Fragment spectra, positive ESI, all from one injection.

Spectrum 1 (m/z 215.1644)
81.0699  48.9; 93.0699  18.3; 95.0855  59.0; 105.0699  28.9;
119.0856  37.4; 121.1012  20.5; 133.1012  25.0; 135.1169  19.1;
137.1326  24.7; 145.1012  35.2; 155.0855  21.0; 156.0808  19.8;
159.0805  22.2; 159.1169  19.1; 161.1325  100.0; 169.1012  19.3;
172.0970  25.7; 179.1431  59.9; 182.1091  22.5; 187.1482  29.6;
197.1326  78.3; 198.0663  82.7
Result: Best ion formula, uncertain: C12H23O3+. RT 276 s.
Peak assignments: 81.0699 C6H9+ (C6H14O3 lost); 93.0699 C7H9+ (C5H14O3 lost); 95.0855 C7H11+ (C5H12O3 lost); 105.0699 C8H9+ (C4H14O3 lost); 119.0856 C9H11+ (C3H12O3 lost); 135.1169 C10H15+ (C2H8O3 lost); 137.1326 C10H17+ (C2H6O3 lost); 145.1012 C11H13+ (CH10O3 lost); 161.1325 C12H17+ (3 H2O lost); 179.1431 C12H19O+ (2 H2O lost)

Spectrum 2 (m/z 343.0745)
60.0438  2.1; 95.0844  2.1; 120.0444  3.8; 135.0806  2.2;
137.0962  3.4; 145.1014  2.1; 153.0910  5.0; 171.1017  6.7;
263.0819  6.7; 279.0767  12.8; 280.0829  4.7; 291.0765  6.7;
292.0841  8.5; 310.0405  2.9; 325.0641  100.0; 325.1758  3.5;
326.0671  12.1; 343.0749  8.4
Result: Best ion formula, uncertain: C17H15N2O4S+. RT 239 s.
Peak assignments: 263.0819 C16H11N2O2+ (CH4O2S lost); 279.0767 C16H11N2O3+ (CH4OS lost); 291.0765 C17H11N2O3+ (H4OS lost); 325.0641 C17H13N2O3S+ (H2O lost); 343.0749 precursor

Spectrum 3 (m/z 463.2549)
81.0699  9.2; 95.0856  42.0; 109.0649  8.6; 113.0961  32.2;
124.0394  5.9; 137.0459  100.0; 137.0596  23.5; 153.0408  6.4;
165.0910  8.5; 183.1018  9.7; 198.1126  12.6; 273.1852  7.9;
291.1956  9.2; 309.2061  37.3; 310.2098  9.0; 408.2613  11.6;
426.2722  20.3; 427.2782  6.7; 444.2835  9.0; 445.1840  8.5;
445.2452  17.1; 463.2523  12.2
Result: Best ion formula, uncertain: C23H35N4O6+. RT 236 s.
Peak assignments: 81.0699 C6H9+; 95.0856 C7H11+; 109.0649 C7H9O+; 113.0961 C7H13O+; 124.0394 C6H6NO2+; 137.0459 C5H5N4O+; 137.0596 C8H9O2+; 153.0408 C5H5N4O2+; 165.0910 C10H13O2+; 183.1018 C10H15O3+; 198.1126 C10H16NO3+; 273.1852 C18H25O2+ (C5H10N4O4 lost); 291.1956 C18H27O3+ (C5H8N4O3 lost); 309.2061 C18H29O4+ (C5H6N4O2 lost); 445.2452 C23H33N4O5+ (H2O lost); 463.2523 precursor

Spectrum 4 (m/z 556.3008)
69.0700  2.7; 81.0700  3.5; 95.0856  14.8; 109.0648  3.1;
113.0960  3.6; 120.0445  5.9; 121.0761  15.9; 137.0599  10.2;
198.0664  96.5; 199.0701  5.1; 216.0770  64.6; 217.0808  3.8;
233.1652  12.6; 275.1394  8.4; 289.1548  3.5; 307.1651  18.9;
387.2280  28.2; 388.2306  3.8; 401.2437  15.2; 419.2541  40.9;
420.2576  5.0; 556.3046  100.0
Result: By mass alone: 137.0599 C8H9O2+, 121.0761 C7H9N2+, 95.0856 C7H11+. RT 314 s.

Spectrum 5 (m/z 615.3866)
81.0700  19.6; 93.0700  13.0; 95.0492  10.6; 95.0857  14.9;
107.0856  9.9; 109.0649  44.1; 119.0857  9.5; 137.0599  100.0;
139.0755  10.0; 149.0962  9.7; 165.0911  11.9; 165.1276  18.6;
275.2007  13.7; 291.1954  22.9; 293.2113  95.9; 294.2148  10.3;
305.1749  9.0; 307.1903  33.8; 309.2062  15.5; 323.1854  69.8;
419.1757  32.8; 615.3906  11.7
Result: By mass alone: 165.1276 C11H17O+, 149.0962 C10H13O+, 139.0755 C8H11O2+, 137.0599 C8H9O2+, 119.0857 C9H11+, 109.0649 C7H9O+, 107.0856 C8H11+, 95.0857 C7H11+, 95.0492 C6H7O+, 93.0700 C7H9+, 81.0700 C6H9+. Tentative formulas, best first: C29H60O11P+, score 0.15; C34H56NaO8+, score 0.13. RT 325 s.

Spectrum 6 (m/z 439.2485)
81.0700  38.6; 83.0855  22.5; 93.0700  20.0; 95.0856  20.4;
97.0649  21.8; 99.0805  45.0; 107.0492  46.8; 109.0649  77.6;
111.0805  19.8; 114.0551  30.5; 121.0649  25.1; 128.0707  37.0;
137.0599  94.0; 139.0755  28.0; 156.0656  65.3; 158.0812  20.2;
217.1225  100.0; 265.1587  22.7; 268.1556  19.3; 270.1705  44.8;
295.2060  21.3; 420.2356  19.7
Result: By mass alone: 158.0812 C7H12NO3+, 156.0656 C7H10NO3+, 139.0755 C8H11O2+, 137.0599 C8H9O2+, 128.0707 C6H10NO2+, 121.0649 C8H9O+, 114.0551 C5H8NO2+, 111.0805 C7H11O+, 109.0649 C7H9O+, 107.0492 C7H7O+, 99.0805 C6H11O+, 97.0649 C6H9O+, 95.0856 C7H11+, 93.0700 C7H9+, 83.0855 C6H11+, 81.0700 C6H9+. RT 297 s.

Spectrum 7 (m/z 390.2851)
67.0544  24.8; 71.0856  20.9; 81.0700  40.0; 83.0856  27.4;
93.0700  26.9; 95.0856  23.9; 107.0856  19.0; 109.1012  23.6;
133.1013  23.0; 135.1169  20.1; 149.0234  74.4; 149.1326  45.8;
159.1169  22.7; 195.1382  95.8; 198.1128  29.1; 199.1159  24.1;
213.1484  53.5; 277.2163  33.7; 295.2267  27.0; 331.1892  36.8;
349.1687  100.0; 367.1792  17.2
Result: Ion formula C20H40NO6+; adduct and structure open. RT 321 s.
Peak assignments: 67.0544 C5H7+; 71.0856 C5H11+; 81.0700 C6H9+; 83.0856 C6H11+; 93.0700 C7H9+; 95.0856 C7H11+; 107.0856 C8H11+; 109.1012 C8H13+; 135.1169 C10H15+; 149.0234 C8H5O3+; 149.1326 C11H17+; 159.1169 C12H15+; 195.1382 C12H19O2+ (C8H21NO4 lost); 198.1128 C10H16NO3+ (C10H24O3 lost); 213.1484 C12H21O3+ (C8H19NO3 lost); 277.2163 C18H29O2+ (C2H11NO4 lost); 295.2267 C18H31O3+ (C2H9NO3 lost)

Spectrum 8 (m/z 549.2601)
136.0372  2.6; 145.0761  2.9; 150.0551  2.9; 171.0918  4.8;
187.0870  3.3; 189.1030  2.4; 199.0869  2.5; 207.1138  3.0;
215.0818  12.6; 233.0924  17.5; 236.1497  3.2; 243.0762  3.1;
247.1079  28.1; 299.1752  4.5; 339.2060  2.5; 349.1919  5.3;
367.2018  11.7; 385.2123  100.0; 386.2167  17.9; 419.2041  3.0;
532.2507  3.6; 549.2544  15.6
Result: Best ion formula, uncertain: C31H37N2O7+. RT 262 s.
Peak assignments: 171.0918 C11H11N2+; 215.0818 C12H11N2O2+; 233.0924 C12H13N2O3+; 247.1079 C13H15N2O3+; 299.1752 C18H23N2O2+; 349.1919 C22H25N2O2+; 367.2018 C22H27N2O3+ (C9H10O4 lost); 385.2123 C22H29N2O4+ (C9H8O3 lost); 549.2544 precursor

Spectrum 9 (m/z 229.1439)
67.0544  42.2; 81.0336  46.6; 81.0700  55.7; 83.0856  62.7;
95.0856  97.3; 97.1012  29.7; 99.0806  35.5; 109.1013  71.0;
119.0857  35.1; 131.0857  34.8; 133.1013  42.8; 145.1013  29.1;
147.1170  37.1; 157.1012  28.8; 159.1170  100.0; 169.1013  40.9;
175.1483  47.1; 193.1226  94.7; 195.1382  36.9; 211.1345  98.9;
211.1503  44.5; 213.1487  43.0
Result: C12H21O4+; most likely C12H20O4 as [M+H]+. No structure assigned. RT 293 s.
Candidates for C12H20O4 [M+H]+, with the chance of each: 9,12-Dioxo-dodecanoic acid, O=CCCC(=O)CCCCCCCC(=O)O, p=0.17; 7-(3-hydroxy-6-oxabicyclo[3.1.0]hexan-2-yl)heptanoic acid, O=C(O)CCCCCCC1C(O)CC2OC21, p=0.04; other, p=0.79
Peak assignments: 67.0544 C5H7+ (C7H14O4 lost); 81.0336 C5H5O+ (C7H16O3 lost); 81.0700 C6H9+ (C6H12O4 lost); 83.0856 C6H11+ (C6H10O4 lost); 95.0856 C7H11+ (C5H10O4 lost); 97.1012 C7H13+ (C5H8O4 lost); 99.0806 C6H11O+ (C6H10O3 lost); 109.1013 C8H13+ (C4H8O4 lost); 119.0857 C9H11+ (C3H10O4 lost); 131.0857 C10H11+ (C2H10O4 lost); 145.1013 C11H13+ (CH8O4 lost); 147.1170 C11H15+ (CH6O4 lost); 157.1012 C12H13+ (H8O4 lost); 193.1226 C12H17O2+ (2 H2O lost)

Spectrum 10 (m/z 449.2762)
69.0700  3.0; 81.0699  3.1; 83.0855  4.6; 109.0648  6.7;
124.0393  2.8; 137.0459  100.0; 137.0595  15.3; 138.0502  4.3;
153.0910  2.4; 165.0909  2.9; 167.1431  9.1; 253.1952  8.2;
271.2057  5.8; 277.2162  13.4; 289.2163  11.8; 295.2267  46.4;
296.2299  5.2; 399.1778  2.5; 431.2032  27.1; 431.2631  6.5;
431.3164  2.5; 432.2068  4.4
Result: Tentative formulas, best first: C23H37N4O5+, score 0.55. If right, neutral C23H36N4O5, [M+H]+. Under C23H37N4O5+: assigned ions: 295.2267 C18H31O3+, 289.2163 C19H29O2+, 277.2162 C18H29O2+, 271.2057 C19H27O+, 253.1952 C19H25+, 167.1431 C11H19O+, 137.0595 C8H9O2+, 137.0459 C5H5N4O+, 109.0648 C7H9O+, 83.0855 C6H11+. RT 292 s.

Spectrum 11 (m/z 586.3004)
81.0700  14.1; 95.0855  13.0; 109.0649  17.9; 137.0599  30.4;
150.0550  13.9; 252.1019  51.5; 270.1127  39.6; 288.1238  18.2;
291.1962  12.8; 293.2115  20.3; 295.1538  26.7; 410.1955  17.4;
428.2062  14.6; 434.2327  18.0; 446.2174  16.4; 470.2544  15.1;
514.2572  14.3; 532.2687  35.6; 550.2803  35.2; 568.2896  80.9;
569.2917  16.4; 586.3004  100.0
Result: Best ion formula, uncertain: C32H44NO9+. RT 322 s.
Peak assignments: 81.0700 C6H9+; 95.0855 C7H11+; 109.0649 C7H9O+; 137.0599 C8H9O2+; 150.0550 C8H8NO2+; 252.1019 C16H14NO2+; 270.1127 C16H16NO3+; 288.1238 C16H18NO4+; 291.1962 C18H27O3+; 293.2115 C18H29O3+; 295.1538 C16H23O5+; 410.1955 C24H28NO5+ (C8H16O4 lost); 428.2062 C24H30NO6+ (C8H14O3 lost); 434.2327 C27H32NO4+ (C5H12O5 lost); 446.2174 C24H32NO7+ (C8H12O2 lost); 470.2544 C27H36NO6+ (C5H8O3 lost); 514.2572 C29H38O8+•; 532.2687 C32H38NO6+ (3 H2O lost); 550.2803 C32H40NO7+ (2 H2O lost); 568.2896 C32H42NO8+ (H2O lost); 586.3004 precursor

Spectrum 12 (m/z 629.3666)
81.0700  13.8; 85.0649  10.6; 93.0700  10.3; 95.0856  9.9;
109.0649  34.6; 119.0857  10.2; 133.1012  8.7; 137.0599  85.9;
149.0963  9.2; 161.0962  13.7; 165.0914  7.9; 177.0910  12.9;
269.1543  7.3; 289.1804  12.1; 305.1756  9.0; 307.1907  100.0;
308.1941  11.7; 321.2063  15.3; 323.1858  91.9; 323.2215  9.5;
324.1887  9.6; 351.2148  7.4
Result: By mass alone: 165.0914 C10H13O2+, 149.0963 C10H13O+, 137.0599 C8H9O2+, 119.0857 C9H11+, 109.0649 C7H9O+, 95.0856 C7H11+, 93.0700 C7H9+, 85.0649 C5H9O+, 81.0700 C6H9+. RT 298 s.

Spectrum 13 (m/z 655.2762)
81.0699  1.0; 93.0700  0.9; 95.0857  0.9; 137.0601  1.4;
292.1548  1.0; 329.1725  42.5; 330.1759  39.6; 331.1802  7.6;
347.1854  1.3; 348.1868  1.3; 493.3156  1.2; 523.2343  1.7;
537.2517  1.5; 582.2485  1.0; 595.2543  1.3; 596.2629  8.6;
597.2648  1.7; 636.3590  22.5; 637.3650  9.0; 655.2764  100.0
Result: Best ion formula, uncertain: C36H39N4O8+. RT 306 s.
Peak assignments: 329.1725 C18H23N3O3+•; 523.2343 C31H31N4O4+ (C5H8O4 lost); 655.2764 precursor

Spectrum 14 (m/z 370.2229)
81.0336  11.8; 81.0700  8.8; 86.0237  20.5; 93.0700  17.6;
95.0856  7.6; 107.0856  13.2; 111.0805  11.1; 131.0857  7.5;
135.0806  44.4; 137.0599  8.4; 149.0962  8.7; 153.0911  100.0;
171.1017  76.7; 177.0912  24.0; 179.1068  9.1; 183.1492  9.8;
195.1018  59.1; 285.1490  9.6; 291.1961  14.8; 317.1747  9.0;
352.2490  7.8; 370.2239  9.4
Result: Best ion formula, uncertain: C19H32NO6+. RT 282 s.
Peak assignments: 81.0336 C5H5O+; 81.0700 C6H9+; 86.0237 C3H4NO2+; 93.0700 C7H9+; 95.0856 C7H11+; 107.0856 C8H11+; 111.0805 C7H11O+; 131.0857 C10H11+; 135.0806 C9H11O+; 137.0599 C8H9O2+; 149.0962 C10H13O+; 153.0911 C9H13O2+; 171.1017 C9H15O3+ (C10H17NO3 lost); 177.0912 C11H13O2+ (C8H19NO4 lost); 179.1068 C11H15O2+ (C8H17NO4 lost); 195.1018 C11H15O3+ (C8H17NO3 lost); 285.1490 C18H21O3+ (CH11NO3 lost); 291.1961 C18H27O3+ (CH5NO3 lost); 317.1747 C19H25O4+ (2 H2O + NH3 lost); 370.2239 precursor

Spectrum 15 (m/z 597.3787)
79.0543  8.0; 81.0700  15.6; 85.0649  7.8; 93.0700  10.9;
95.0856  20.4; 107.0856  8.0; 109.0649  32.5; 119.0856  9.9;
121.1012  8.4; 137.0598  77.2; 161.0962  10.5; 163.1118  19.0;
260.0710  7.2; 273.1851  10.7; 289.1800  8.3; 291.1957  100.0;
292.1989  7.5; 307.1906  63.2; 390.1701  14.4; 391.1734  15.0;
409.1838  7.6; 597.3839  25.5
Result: Best ion formula, uncertain: C36H53O7+. RT 318 s.
Peak assignments: 79.0543 C6H7+; 81.0700 C6H9+; 85.0649 C5H9O+; 93.0700 C7H9+; 95.0856 C7H11+; 107.0856 C8H11+; 109.0649 C7H9O+; 119.0856 C9H11+; 137.0598 C8H9O2+; 161.0962 C11H13O+; 163.1118 C11H15O+; 273.1851 C18H25O2+; 289.1800 C18H25O3+; 291.1957 C18H27O3+; 307.1906 C18H27O4+; 597.3839 precursor

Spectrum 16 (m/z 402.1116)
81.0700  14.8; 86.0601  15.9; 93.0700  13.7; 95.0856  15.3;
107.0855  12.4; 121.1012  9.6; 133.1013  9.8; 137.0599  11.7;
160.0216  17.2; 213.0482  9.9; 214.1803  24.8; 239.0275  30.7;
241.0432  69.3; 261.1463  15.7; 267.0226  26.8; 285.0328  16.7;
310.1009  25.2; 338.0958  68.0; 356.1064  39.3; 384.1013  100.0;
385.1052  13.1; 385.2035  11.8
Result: Best ion formula, uncertain: C19H20N3O5S+. RT 262 s.
Peak assignments: 81.0700 C6H9+; 86.0601 C4H8NO+; 93.0700 C7H9+; 95.0856 C7H11+; 107.0855 C8H11+; 137.0599 C8H9O2+; 160.0216 C9H6NS+; 213.0482 C12H9N2S+ (C7H11NO5 lost); 239.0275 C13H7N2OS+ (C6H13NO4 lost); 241.0432 C13H9N2OS+ (C6H11NO4 lost); 285.0328 C14H9N2O3S+ (C5H11NO2 lost); 310.1009 C17H16N3OS+ (C2H4O4 lost); 338.0958 C18H16N3O2S+ (CH2O2 + H2O lost); 356.1064 C18H18N3O3S+ (CH2O2 lost); 384.1013 C19H18N3O4S+ (H2O lost)

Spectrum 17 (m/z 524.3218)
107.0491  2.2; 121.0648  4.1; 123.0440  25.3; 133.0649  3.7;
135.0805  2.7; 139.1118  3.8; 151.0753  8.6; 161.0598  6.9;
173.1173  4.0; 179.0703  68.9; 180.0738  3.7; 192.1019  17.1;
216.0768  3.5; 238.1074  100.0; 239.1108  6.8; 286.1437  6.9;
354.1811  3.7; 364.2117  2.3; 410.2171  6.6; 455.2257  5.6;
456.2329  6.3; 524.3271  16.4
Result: Best ion formula, uncertain: C28H46NO8+. This ion alone may not settle the call. RT 265 s.
Peak assignments: 121.0648 C8H9O+; 123.0440 C7H7O2+; 151.0753 C9H11O2+; 161.0598 C10H9O2+; 173.1173 C9H17O3+; 179.0703 C10H11O3+; 192.1019 C11H14NO2+; 238.1074 C12H16NO4+; 286.1437 C17H20NO3+; 410.2171 C21H32NO7+ (C7H14O lost); 524.3271 precursor

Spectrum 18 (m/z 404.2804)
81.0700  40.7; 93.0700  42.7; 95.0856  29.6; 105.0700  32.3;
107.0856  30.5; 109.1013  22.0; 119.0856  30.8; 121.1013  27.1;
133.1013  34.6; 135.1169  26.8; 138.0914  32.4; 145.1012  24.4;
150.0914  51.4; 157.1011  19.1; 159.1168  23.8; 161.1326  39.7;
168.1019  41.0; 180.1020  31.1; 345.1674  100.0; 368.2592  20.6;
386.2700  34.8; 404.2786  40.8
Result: Ion formula C24H38NO4+; adduct and structure open. RT 266 s.
Peak assignments: 81.0700 C6H9+; 93.0700 C7H9+; 95.0856 C7H11+; 105.0700 C8H9+; 107.0856 C8H11+; 109.1013 C8H13+; 119.0856 C9H11+; 135.1169 C10H15+; 138.0914 C8H12NO+; 145.1012 C11H13+; 150.0914 C9H12NO+; 157.1011 C12H13+; 159.1168 C12H15+; 161.1326 C12H17+; 168.1019 C9H14NO2+; 180.1020 C10H14NO2+; 368.2592 C24H34NO2+ (2 H2O lost); 386.2700 C24H36NO3+ (H2O lost); 404.2786 precursor

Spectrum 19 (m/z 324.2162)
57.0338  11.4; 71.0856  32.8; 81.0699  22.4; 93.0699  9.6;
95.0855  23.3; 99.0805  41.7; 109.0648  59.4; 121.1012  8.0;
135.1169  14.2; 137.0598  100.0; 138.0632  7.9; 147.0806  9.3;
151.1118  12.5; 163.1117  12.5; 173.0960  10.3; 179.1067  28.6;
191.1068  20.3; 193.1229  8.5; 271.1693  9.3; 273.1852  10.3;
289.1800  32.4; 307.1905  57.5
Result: C18H30NO4+; most likely C18H26O4 as [M+NH4]+. No structure assigned. RT 333 s.
Peak assignments: 57.0338 C3H5O+; 71.0856 C5H11+; 81.0699 C6H9+; 93.0699 C7H9+; 95.0855 C7H11+; 99.0805 C6H11O+; 109.0648 C7H9O+; 135.1169 C10H15+ (C8H15NO4 lost); 137.0598 C8H9O2+ (C10H21NO2 lost); 147.0806 C10H11O+ (C8H19NO3 lost); 151.1118 C10H15O+ (C8H15NO3 lost); 163.1117 C11H15O+ (C7H15NO3 lost); 173.0960 C12H13O+ (C6H17NO3 lost); 179.1067 C11H15O2+ (C7H15NO2 lost); 191.1068 C12H15O2+ (C6H15NO2 lost); 193.1229 C12H17O2+ (C6H13NO2 lost); 271.1693 C18H23O2+ (2 H2O + NH3 lost); 289.1800 C18H25O3+ (H2O + NH3 lost); 307.1905 C18H27O4+ (NH3 lost)

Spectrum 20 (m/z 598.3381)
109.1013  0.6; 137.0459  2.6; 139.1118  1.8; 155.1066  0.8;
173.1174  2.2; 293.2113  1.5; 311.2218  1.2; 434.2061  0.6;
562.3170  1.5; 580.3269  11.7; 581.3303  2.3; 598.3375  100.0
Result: Neutral losses: H2O to 580.3269, 2 H2O to 562.3170. By mass alone: 173.1174 C9H17O3+, 155.1066 C9H15O2+, 139.1118 C9H15O+, 137.0459 C5H5N4O+, 109.1013 C8H13+. Tentative formulas, best first: C35H44N5O4+, score 0.10. RT 274 s.

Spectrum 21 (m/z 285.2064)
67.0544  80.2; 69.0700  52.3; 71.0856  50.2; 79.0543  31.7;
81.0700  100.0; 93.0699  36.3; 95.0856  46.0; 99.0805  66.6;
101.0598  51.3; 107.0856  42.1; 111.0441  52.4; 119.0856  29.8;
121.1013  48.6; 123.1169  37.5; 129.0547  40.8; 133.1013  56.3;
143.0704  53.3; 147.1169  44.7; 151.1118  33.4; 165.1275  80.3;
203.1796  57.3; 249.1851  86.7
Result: Neutral losses: 2 H2O to 249.1851. By mass alone: 165.1275 C11H17O+, 151.1118 C10H15O+, 143.0704 C7H11O3+, 129.0547 C6H9O3+, 123.1169 C9H15+, 111.0441 C6H7O2+, 107.0856 C8H11+, 101.0598 C5H9O2+, 99.0805 C6H11O+, 95.0856 C7H11+, 93.0699 C7H9+, 81.0700 C6H9+, 79.0543 C6H7+, 71.0856 C5H11+, 69.0700 C5H9+, 67.0544 C5H7+. RT 320 s.

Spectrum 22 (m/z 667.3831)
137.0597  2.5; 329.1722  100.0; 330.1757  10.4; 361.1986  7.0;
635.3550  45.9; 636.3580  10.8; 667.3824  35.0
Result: C37H56NaO9+; most likely C37H56O9 as [M+Na]+. No structure assigned. RT 335 s.
Peak assignments: 329.1722 C18H26NaO4+; 361.1986 C19H30NaO5+; 635.3550 C36H52NaO8+ (CH4O lost); 667.3824 precursor

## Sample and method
Sample origin: Alternaria
MS platform: Q Exactive
Sample: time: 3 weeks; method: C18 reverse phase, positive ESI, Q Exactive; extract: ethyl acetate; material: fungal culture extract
Data set: Chemical and Genetic Fungal Diversity
